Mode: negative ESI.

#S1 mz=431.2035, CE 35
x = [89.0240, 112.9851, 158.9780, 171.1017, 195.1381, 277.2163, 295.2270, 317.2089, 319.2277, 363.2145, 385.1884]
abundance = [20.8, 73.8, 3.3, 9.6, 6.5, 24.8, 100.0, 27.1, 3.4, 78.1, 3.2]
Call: Likely magnesium adduct ion: MgC15H36N2O8Cl-. (p = 0.53). RT = 627 s

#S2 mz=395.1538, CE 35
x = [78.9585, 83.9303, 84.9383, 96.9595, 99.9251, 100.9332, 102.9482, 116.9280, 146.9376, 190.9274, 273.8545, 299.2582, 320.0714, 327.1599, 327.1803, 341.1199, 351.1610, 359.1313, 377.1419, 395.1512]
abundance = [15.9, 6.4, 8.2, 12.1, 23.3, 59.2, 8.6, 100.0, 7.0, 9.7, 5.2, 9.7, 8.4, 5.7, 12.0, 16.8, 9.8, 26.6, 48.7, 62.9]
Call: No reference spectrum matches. No confident formula. Losses from the precursor: H2O to 377.1419, 2 H2O to 359.1313, 3 H2O to 341.1199. RT = 627 s

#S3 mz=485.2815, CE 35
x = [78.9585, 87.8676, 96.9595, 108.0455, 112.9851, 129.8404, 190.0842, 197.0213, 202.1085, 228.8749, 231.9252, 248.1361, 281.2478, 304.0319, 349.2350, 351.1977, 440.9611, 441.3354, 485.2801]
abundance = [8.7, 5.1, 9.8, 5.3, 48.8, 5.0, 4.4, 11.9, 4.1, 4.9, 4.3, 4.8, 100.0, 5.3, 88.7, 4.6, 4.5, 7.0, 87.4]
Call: Tentative composition C22H44O9P-. The selected precursor is its M+2 isotope peak. RT = 669 s

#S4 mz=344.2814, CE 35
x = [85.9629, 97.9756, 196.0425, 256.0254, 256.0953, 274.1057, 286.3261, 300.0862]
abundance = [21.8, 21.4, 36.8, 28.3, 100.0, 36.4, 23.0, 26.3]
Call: Tentative composition C19H38NO4-. Some main peaks are unassigned, so the spectrum may be mixed. RT = 687 s

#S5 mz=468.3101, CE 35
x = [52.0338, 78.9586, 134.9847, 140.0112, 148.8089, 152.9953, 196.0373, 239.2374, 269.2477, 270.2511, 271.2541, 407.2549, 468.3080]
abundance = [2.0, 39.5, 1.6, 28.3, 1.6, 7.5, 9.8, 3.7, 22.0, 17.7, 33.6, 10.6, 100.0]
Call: Tentative composition C22H47NO7P-. (p = 0.51). RT = 694 s.
Annotated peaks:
- 78.9586: O3P-
- 134.9847: C3H4O4P-
- 140.0112: C2H7NO4P-
- 152.9953: C3H6O5P-
- 196.0373: C5H11NO5P-
- 239.2374: C16H31O-
- 269.2477: C17H33O2-
- 407.2549: C20H40O6P- loss of C2H7NO
- 468.3080: precursor

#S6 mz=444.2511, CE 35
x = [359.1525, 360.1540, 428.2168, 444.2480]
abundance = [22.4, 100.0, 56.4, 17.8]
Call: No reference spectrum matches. Tentative formulas, best first: C24H34N3O5- 0.47. RT = 703 s

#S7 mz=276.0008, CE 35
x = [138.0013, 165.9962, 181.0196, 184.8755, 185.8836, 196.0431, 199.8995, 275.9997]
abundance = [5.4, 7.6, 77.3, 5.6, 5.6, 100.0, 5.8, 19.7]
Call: [M-H]- of C9H11NO5S2; a weak lead is 3-(methylthio)acetaminophen sulfate, CSc1cc(NC(C)=O)ccc1OS(=O)(=O)O or something close to it. (p = 0.53). RT = 718 s.
Ranked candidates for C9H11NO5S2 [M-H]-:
- 3-(methylthio)acetaminophen sulfate, CSc1cc(NC(C)=O)ccc1OS(=O)(=O)O 0.40
- not listed 0.60
Annotated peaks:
- 138.0013: C6H4NOS-
- 165.9962: C7H4NO2S-
- 181.0196: C8H7NO2S-•
- 196.0431: C9H10NO2S- loss of SO3
- 275.9997: precursor

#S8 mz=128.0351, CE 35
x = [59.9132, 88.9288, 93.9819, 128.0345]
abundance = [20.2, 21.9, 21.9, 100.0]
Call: Tentative composition C5H6NO3-. RT = 737 s

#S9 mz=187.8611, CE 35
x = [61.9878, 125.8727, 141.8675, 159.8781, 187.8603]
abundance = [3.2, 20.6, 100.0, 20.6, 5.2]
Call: Likely inorganic or metal-containing ion. (p = 0.80). RT = 756 s

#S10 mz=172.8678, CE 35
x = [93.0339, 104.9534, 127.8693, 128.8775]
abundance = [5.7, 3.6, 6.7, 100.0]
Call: Likely inorganic or metal-containing ion. (p = 0.80). RT = 756 s

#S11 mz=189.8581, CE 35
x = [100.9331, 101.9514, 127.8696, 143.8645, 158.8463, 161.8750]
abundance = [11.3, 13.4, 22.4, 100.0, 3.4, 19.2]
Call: Likely inorganic or metal-containing ion. (p = 0.80). RT = 758 s

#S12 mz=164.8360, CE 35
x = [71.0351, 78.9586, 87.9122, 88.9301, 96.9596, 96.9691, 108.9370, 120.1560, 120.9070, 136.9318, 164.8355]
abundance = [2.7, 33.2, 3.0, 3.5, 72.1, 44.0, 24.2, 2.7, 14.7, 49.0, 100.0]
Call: Likely inorganic or metal-containing ion. (p = 0.80). RT = 761 s

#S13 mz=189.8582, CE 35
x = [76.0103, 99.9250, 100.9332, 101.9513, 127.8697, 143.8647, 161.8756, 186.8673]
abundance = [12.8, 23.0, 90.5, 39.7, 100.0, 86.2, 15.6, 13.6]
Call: Likely inorganic or metal-containing ion. (p = 0.80) The spectrum may be mixed. RT = 808 s

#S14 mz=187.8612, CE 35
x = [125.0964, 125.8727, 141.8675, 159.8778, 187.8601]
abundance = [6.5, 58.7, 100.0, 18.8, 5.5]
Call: Likely inorganic or metal-containing ion. (p = 0.80) The spectrum may be mixed. RT = 808 s

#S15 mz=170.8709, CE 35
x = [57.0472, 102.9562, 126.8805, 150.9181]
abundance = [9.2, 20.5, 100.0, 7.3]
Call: Likely inorganic or metal-containing ion. (p = 0.65) The spectrum may be mixed. RT = 808 s

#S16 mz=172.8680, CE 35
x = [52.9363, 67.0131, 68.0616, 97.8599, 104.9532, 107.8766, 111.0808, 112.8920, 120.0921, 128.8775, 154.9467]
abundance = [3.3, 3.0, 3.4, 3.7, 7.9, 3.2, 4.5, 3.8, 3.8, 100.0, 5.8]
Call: Likely inorganic or metal-containing ion. (p = 0.80) The spectrum may be mixed. RT = 809 s

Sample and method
Organism: Homo sapiens
Mass spectrometer: Thermo Fusion Tribrid Orbitrap
Treatment: none (non-IBD control)
Clinical group: non-IBD control
Material: colon biopsy
This injection: chromatography: Reversed phase; ACQUITY UPLC CSH C18 (100 x 1 mm, 1.7 um); factor: Control
Data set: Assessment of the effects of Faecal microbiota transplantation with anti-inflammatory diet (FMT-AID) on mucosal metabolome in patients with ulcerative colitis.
